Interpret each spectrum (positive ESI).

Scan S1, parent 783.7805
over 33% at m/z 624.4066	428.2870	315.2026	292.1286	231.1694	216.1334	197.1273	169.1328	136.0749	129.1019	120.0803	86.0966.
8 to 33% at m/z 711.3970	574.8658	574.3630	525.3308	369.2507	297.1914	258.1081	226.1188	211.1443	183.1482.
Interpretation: Low-mass fragments fit 120.0803 C8H10N+, 86.0966 C5H12N+. Formula: undetermined. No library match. tR 5.1 min.

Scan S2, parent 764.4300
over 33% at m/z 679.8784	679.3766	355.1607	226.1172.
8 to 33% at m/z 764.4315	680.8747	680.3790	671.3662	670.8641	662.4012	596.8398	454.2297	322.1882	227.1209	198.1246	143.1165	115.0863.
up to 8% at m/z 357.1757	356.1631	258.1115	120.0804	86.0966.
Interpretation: Low-mass fragments fit 120.0804 C8H10N+, 115.0863 C5H11N2O+, 86.0966 C5H12N+. Formula: undetermined. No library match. tR 5.3 min.

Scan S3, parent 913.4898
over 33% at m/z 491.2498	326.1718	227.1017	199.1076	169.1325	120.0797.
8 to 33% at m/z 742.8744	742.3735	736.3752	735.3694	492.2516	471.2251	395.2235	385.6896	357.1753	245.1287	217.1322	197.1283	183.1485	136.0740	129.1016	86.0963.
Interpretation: Low-mass fragments fit 86.0963 C5H12N+. Formula: undetermined. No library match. tR 5.4 min.

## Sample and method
Source given for the study: food metagenome
Mass spectrometer: maXis
Sample: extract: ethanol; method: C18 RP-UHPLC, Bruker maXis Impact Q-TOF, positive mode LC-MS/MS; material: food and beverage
Dataset: Global Foodomics dataset 3500
Tags: food
